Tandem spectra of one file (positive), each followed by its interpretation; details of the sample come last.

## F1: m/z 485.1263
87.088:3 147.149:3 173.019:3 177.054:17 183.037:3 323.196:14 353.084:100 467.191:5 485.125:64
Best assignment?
Tentative composition C19H26NaO13+. Eluted at 2.6 min.
Annotated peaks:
- 177.054 C10H9O3+
- 353.084 C14H18NaO9+
- 485.125 C19H26NaO13+ precursor

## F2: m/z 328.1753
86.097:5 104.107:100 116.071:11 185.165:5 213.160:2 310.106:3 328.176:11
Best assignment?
Tentative composition C16H26NO6+. This ion alone may not settle the call. Eluted at 2.6 min.
Annotated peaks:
- 86.097 C5H12N+
- 104.107 C5H14NO+
- 116.071 C5H10NO2+
- 328.176 C16H26NO6+ precursor

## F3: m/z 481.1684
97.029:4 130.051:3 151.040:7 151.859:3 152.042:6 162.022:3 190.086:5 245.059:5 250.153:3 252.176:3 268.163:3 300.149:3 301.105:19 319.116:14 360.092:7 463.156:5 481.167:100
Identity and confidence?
Likely formula C21H30O11 ([M+Na]+, ion C21H30NaO11+). A better scan would help confirm this. Eluted at 2.6 min.
Annotated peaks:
- 97.029 C5H5O2+
- 151.040 C8H7O3+
- 245.059 C17H9O2+
- 301.105 C15H18NaO5+
- 319.116 C15H20NaO6+
- 481.167 C21H30NaO11+ precursor

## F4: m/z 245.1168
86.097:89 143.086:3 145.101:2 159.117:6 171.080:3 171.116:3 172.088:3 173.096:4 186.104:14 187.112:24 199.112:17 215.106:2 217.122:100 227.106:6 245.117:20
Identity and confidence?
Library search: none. Formula: undetermined. Neutral losses: CO to 217.122, CH2O2 to 199.112. By mass alone: 159.117 C12H15+, 86.097 C5H12N+. Commonly read as 86.097 (leucine or isoleucine immonium), though other structures fit. Eluted at 2.6 min.

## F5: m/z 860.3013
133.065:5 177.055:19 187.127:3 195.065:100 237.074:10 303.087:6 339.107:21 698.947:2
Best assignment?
Tentative composition C34H54NO24+. Likely class: Organooxygen compounds. Eluted at 2.6 min.
Annotated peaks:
- 133.065 C9H9O+
- 177.055 C10H9O3+
- 195.065 C10H11O4+
- 303.087 C16H15O6+
- 339.107 C16H19O8+
Candidates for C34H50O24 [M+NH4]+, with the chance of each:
- C=CC1C2=CCOC(=O)C2=COC1OC1OC(COC2OC(COC3OC(COC4OC(CO)C(O)C(O)C4O)C(O)C(O)C3O)C(O)C(O)C2O)C(O)C(O)C1O: 0.18
- other: 0.82

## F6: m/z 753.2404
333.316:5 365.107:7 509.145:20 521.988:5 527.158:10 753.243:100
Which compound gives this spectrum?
Ion formula C29H46NaO21+; adduct and structure open. A better scan would help confirm this. Eluted at 2.7 min.

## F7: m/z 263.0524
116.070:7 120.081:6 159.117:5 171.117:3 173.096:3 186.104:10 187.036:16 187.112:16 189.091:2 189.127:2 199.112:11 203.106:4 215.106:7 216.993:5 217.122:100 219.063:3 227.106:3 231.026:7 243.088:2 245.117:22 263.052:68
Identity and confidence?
Reads as inorganic or metal-containing ion. A better scan would help confirm this. Eluted at 2.7 min.

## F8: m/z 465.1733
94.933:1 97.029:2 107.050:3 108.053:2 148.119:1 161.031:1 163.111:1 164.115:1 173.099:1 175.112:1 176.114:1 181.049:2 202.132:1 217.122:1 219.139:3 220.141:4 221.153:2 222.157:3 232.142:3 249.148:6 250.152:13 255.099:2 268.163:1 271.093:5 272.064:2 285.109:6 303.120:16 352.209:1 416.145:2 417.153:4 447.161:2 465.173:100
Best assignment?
Tentative composition C21H30NaO10+. Eluted at 2.7 min.
Annotated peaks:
- 97.029 C5H5O2+
- 107.050 C7H7O+
- 163.111 C11H15O+
- 175.112 C12H15O+
- 181.049 C9H9O4+
- 217.122 C14H17O2+
- 219.139 C14H19O2+
- 221.153 C14H21O2+
- 249.148 C15H21O3+
- 255.099 C14H16NaO3+
- 271.093 C14H16NaO4+
- 285.109 C15H18NaO4+
- 303.120 C15H20NaO5+
- 417.153 C20H26NaO8+
- 447.161 C21H28NaO9+
- 465.173 C21H30NaO10+ precursor

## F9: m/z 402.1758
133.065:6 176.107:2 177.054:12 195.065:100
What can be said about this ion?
Tentative composition C18H28NO9+. Eluted at 2.7 min.
Annotated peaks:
- 133.065 C9H9O+
- 177.054 C10H9O3+
- 195.065 C10H11O4+

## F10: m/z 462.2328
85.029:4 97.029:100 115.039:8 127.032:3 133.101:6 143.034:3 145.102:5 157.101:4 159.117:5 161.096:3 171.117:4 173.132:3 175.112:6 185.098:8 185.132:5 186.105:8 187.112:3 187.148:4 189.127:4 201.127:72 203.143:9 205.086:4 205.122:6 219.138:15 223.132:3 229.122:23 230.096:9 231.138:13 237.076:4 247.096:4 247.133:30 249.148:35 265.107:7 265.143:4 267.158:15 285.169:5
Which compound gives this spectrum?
Tentative composition C21H36NO10+. This ion alone may not settle the call. Eluted at 2.8 min.
Annotated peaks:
- 85.029 C4H5O2+
- 97.029 C5H5O2+
- 115.039 C5H7O3+
- 133.101 C10H13+
- 145.102 C11H13+
- 157.101 C12H13+
- 159.117 C12H15+
- 171.117 C13H15+
- 175.112 C12H15O+
- 185.132 C14H17+
- 201.127 C14H17O+
- 203.143 C14H19O+
- 205.122 C13H17O2+
- 219.138 C14H19O2+
- 229.122 C15H17O2+
- 230.096 C17H12N+
- 231.138 C15H19O2+
- 247.096 C14H15O4+
- 247.133 C15H19O3+
- 249.148 C15H21O3+
- 265.143 C15H21O4+
- 285.169 C15H25O5+

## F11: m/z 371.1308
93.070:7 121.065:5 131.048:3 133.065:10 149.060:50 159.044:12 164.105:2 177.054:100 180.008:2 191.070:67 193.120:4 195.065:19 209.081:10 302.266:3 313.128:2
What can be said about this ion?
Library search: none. Ranked ion formulas (unconfirmed): C15H24NaO9+ 0.83. If right, neutral C15H24O9, [M+Na]+. Assuming C15H24NaO9+: main product ions: 209.081 C11H13O4+, 195.065 C10H11O4+, 193.120 C10H18NaO2+, 191.070 C11H11O3+, 177.054 C10H9O3+, 159.044 C10H7O2+, 149.060 C9H9O2+, 133.065 C9H9O+, 121.065 C8H9O+, 93.070 C7H9+. Eluted at 2.8 min.

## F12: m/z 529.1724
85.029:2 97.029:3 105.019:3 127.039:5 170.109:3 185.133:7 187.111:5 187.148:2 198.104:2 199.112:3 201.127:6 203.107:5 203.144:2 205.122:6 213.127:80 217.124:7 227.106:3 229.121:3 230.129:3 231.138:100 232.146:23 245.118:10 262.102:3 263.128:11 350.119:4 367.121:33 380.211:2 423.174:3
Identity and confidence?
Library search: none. Formula: undetermined. Neutral losses: C6H10O5 to 367.121. By mass alone: 127.039 C6H7O3+. Eluted at 2.9 min.

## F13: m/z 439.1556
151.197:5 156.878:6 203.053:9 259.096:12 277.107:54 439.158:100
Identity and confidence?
Tentative composition C19H28NaO10+. A better scan would help confirm this. Eluted at 2.9 min.
Annotated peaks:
- 203.053 C6H12NaO6+
- 277.107 C15H17O5+
- 439.158 C19H28NaO10+ precursor

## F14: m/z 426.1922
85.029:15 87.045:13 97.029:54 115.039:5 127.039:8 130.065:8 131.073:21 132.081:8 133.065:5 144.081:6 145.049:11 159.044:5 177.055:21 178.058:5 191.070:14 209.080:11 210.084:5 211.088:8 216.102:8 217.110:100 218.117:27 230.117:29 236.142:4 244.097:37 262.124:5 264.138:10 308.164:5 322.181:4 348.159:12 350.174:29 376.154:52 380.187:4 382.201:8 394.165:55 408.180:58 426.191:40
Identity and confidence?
Likely formula C24H27NO6 ([M+H]+, ion C24H28NO6+). Eluted at 2.9 min.
Annotated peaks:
- 85.029 C4H5O2+
- 87.045 C4H7O2+
- 97.029 C5H5O2+
- 115.039 C5H7O3+
- 127.039 C6H7O3+
- 130.065 C9H8N+
- 131.073 C9H9N+•
- 132.081 C9H10N+
- 133.065 C9H9O+
- 144.081 C10H10N+
- 145.049 C6H9O4+
- 159.044 C10H7O2+
- 177.055 C10H9O3+
- 191.070 C11H11O3+
- 216.102 C13H14NO2+
- 217.110 C13H15NO2+•
- 218.117 C13H16NO2+
- 230.117 C14H16NO2+
- 244.097 C14H14NO3+
- 262.124 C18H16NO+
- 264.138 C18H18NO+
- 308.164 C20H22NO2+
- 348.159 C22H22NO3+
- 350.174 C22H24NO3+
- 376.154 C23H22NO4+
- 380.187 C23H26NO4+
- 382.201 C23H28NO4+
- 394.165 C23H24NO5+
- 408.180 C24H26NO5+
- 426.191 C24H28NO6+ precursor

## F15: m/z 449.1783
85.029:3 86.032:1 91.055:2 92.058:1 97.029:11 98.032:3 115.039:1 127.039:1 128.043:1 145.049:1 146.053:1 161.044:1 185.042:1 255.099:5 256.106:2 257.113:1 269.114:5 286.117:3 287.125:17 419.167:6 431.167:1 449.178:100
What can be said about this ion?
Tentative composition C21H30NaO9+. Eluted at 3.0 min.
Annotated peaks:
- 85.029 C4H5O2+
- 91.055 C7H7+
- 97.029 C5H5O2+
- 115.039 C5H7O3+
- 127.039 C6H7O3+
- 145.049 C6H9O4+
- 185.042 C6H10NaO5+
- 255.099 C14H16NaO3+
- 269.114 C15H18NaO3+
- 286.117 C15H19NaO4+•
- 287.125 C15H20NaO4+
- 419.167 C20H28NaO8+
- 431.167 C21H28NaO8+
- 449.178 C21H30NaO9+ precursor

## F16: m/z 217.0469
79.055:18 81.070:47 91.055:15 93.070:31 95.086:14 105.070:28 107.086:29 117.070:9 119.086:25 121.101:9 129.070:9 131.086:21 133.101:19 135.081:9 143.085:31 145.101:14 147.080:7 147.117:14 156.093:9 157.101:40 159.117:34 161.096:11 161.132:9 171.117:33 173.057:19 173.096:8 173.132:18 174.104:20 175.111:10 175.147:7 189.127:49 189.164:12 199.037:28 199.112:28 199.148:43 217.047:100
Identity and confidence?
Likely formula C10H10O4 ([M+Na]+, ion C10H10NaO4+). Much of the strong signal is not assigned to this ion. Eluted at 3.0 min.

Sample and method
Species: Stachytarpheta cayennensis
MS platform: Q Exactive
Extract: methanol-water (4:1)
Material: plant
Latitude and longitude as deposited: 21.59 N, 157.96 W
Method: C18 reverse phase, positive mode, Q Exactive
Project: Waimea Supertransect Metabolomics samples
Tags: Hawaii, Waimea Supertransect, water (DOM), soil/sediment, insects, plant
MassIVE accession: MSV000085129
